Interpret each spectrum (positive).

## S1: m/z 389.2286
#1 70.066 <25> = C4H8N+
#2 72.082 <24> = C4H10N+
#3 86.097 <97> = C5H12N+
#4 164.108 <27> = C10H14NO+
#5 196.134 <24> = C11H18NO2+
#6 210.113 <24> = C11H16NO3+
#7 212.128 <27> = C11H18NO3+
#8 230.140 <47> = C11H20NO4+
#9 245.129 <30>
#10 245.186 <17> = C12H25N2O3+
#11 255.114 <20>
#12 258.135 <15> = C12H20NO5+
#13 273.125 <24> = C15H17N2O3+
#14 323.198 <100> = C17H27N2O4+ (loss of CH6O3)
#15 343.169 <25>
#16 353.208 <31> = C18H29N2O5+ (loss of 2 H2O)
#17 361.177 <32>
#18 371.219 <26> = C18H31N2O6+ (loss of H2O)
Best ion formula, uncertain: C18H33N2O7+. Retention 506 s.

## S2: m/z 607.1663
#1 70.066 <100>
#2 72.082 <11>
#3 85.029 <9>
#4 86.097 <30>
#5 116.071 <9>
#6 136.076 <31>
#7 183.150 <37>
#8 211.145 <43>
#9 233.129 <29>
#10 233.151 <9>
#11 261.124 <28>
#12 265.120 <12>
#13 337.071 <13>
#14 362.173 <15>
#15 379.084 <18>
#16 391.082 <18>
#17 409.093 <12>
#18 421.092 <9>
Fragments with one fitting formula: 136.076 C8H10NO+, 116.071 C5H10NO2+, 86.097 C5H12N+, 85.029 C4H5O2+, 72.082 C4H10N+, 70.066 C4H8N+. Often a marker: 136.076 (tyrosine immonium), 86.097 (leucine or isoleucine immonium), 70.066 (proline immonium); isomers are possible. Retention 505 s.

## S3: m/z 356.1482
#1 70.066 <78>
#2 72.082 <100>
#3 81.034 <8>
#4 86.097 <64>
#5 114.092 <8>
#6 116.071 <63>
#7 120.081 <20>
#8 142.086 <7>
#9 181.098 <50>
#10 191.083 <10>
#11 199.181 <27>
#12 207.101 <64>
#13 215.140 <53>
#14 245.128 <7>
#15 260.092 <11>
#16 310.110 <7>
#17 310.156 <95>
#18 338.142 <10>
Fragments with one fitting formula: 120.081 C8H10N+, 116.071 C5H10NO2+, 114.092 C6H12NO+, 86.097 C5H12N+, 81.034 C5H5O+, 72.082 C4H10N+, 70.066 C4H8N+. Often a marker: 120.081 (phenylalanine immonium), 86.097 (leucine or isoleucine immonium), 70.066 (proline immonium); isomers are possible. Retention 506 s.

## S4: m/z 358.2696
#1 70.066 <10> = C4H8N+
#2 86.097 <100> = C5H12N+
#3 165.103 <8> = C9H13N2O+
#4 199.181 <58> = C11H23N2O+
#5 227.176 <7> = C12H23N2O2+
#6 245.187 <8> = C12H25N2O3+
Ion C18H36N3O4+, likely [M+H]+ of C18H35N3O4; structure open. Retention 505 s.
Candidates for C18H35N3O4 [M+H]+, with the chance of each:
  Leu-leu-leu, CC(C)CC(N)C(=O)NC(CC(C)C)C(=O)NC(CC(C)C)C(=O)O 0.15
  Ile-Ile-Ile, CCC(C)C(N)C(=O)NC(C(=O)NC(C(=O)O)C(C)CC)C(C)CC 0.04
  something else 0.81

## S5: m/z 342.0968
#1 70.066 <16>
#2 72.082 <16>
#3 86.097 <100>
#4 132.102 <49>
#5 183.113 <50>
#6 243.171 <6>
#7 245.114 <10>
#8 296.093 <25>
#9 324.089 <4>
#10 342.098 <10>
Tentative formulas, best first: C10H20N3O8S+, score 0.11. Neutral losses: CH2O2 to 296.093. Fragments with one fitting formula: 132.102 C6H14NO2+, 86.097 C5H12N+, 72.082 C4H10N+, 70.066 C4H8N+. Often a marker: 86.097 (leucine or isoleucine immonium), 70.066 (proline immonium); isomers are possible. Retention 506 s.

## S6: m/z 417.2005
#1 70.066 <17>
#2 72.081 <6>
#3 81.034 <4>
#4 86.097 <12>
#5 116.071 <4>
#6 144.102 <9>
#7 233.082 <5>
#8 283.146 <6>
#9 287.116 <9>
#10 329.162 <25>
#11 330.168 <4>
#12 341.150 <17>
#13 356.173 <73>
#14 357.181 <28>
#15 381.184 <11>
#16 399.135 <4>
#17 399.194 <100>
Neutral losses: C2H4O2 to 357.181. Fragments with one fitting formula: 86.097 C5H12N+, 72.081 C4H10N+, 70.066 C4H8N+. Often a marker: 70.066 (proline immonium); isomers are possible. Retention 506 s.

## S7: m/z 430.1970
#1 60.045 <6> = C2H6NO+
#2 70.066 <14> = C4H8N+
#3 72.082 <5> = C4H10N+
#4 83.050 <9> = C5H7O+
#5 86.097 <11> = C5H12N+
#6 96.045 <58> = C5H6NO+
#7 120.082 <18> = C8H10N+
#8 140.107 <8> = C8H14NO+
#9 142.087 <14> = C7H12NO2+
#10 166.087 <21> = C9H12NO2+
#11 170.082 <10> = C8H12NO3+
#12 233.093 <18> = C12H13N2O3+
#13 237.124 <70> = C12H17N2O3+
#14 253.120 <5> = C12H17N2O4+
#15 265.120 <10> = C13H17N2O4+
#16 283.131 <33> = C13H19N2O5+
#17 412.193 <9>
#18 430.201 <100> = C22H28N3O6+ (precursor)
Best ion formula, uncertain: C22H28N3O6+. Retention 506 s.

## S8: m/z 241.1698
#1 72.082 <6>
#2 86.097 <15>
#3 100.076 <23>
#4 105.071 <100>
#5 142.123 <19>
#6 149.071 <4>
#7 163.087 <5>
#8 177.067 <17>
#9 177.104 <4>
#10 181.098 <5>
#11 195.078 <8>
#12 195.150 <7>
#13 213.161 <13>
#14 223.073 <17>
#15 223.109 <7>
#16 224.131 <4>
Tentative formulas, best first: C16H21N2+, score 0.28. Fragments with one fitting formula: 105.071 C8H9+, 86.097 C5H12N+, 72.082 C4H10N+. Retention 506 s.

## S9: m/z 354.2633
#1 70.066 <20> = C4H8N+
#2 81.034 <7> = C5H5O+
#3 86.097 <13> = C5H12N+
#4 116.071 <11> = C5H10NO2+
#5 126.056 <12> = C6H8NO2+
#6 149.060 <13> = C9H9O2+
#7 167.155 <6>
#8 177.055 <19> = C10H9O3+
#9 205.050 <6>
#10 211.145 <19>
#11 308.103 <27>
#12 313.106 <6>
#13 318.244 <19> = C20H32NO2+ (loss of 2 H2O)
#14 319.166 <11>
#15 326.113 <8>
#16 336.096 <41>
#17 336.254 <49> = C20H34NO3+ (loss of H2O)
#18 354.264 <100> = C20H36NO4+ (precursor)
Best ion formula, uncertain: C20H36NO4+. Retention 505 s.

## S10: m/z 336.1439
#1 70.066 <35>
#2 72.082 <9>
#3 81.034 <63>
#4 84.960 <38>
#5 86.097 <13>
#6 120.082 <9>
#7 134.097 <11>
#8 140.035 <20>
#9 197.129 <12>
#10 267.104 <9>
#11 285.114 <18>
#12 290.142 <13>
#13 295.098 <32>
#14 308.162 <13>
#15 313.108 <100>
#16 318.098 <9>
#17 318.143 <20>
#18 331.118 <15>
Reads as metal adduct ion. Retention 505 s.

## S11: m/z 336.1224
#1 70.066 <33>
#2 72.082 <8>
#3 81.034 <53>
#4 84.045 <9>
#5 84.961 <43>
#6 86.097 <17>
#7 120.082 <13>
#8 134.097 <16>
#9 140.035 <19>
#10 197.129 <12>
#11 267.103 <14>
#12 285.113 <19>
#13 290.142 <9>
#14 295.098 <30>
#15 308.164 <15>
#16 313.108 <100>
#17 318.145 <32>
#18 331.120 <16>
Fragments with one fitting formula: 140.035 C6H6NO3+, 134.097 C9H12N+, 120.082 C8H10N+, 86.097 C5H12N+, 84.045 C4H6NO+, 81.034 C5H5O+, 72.082 C4H10N+, 70.066 C4H8N+. Often a marker: 86.097 (leucine or isoleucine immonium), 70.066 (proline immonium); isomers are possible. Retention 505 s.

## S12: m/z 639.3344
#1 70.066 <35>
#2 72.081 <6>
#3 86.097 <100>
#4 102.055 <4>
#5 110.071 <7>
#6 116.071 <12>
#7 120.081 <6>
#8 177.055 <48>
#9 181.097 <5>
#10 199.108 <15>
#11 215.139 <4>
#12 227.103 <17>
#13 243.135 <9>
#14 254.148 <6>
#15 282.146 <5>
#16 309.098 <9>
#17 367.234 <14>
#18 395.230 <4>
Fragments with one fitting formula: 120.081 C8H10N+, 116.071 C5H10NO2+, 110.071 C5H8N3+, 86.097 C5H12N+, 72.081 C4H10N+, 70.066 C4H8N+. Often a marker: 86.097 (leucine or isoleucine immonium), 70.066 (proline immonium); isomers are possible. Retention 504 s.

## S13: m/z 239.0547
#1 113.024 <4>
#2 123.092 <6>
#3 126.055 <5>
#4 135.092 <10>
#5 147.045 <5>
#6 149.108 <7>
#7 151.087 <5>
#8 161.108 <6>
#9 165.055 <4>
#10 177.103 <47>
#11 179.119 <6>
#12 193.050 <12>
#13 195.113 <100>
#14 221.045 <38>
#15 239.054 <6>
Ion C11H11O6+, likely [M+H]+ of C11H10O6; structure open. Some main peaks are unassigned, so the spectrum may be mixed. Retention 505 s.

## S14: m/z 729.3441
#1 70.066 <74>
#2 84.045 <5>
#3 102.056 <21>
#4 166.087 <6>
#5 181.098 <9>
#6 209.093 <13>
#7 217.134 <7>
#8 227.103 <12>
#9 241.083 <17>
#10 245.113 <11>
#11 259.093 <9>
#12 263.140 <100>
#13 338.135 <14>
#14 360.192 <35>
Fragments with one fitting formula: 102.056 C4H8NO2+, 84.045 C4H6NO+, 70.066 C4H8N+. Often a marker: 70.066 (proline immonium); isomers are possible. Retention 505 s.

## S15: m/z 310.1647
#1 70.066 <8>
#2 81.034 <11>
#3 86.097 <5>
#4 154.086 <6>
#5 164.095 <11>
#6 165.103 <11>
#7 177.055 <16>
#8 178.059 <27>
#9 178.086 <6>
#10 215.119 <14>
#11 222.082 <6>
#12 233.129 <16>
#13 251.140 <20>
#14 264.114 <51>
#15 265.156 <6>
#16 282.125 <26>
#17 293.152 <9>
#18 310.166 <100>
Best ion formula, uncertain: C16H24NO5+. This ion alone may not settle the call. Some main peaks are unassigned, so the spectrum may be mixed. Retention 506 s.

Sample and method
Source given for the study: cereal vinegar sediment (food)
Acquired on: Q Exactive HF-X
Extract: 80% methanol
Method: positive mode, HSS T3, Q Exactive HF-X
Material: cereal vinegar sediment
Study: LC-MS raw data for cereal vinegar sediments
Tags: cereal vinegar sediment, LC-MS
MassIVE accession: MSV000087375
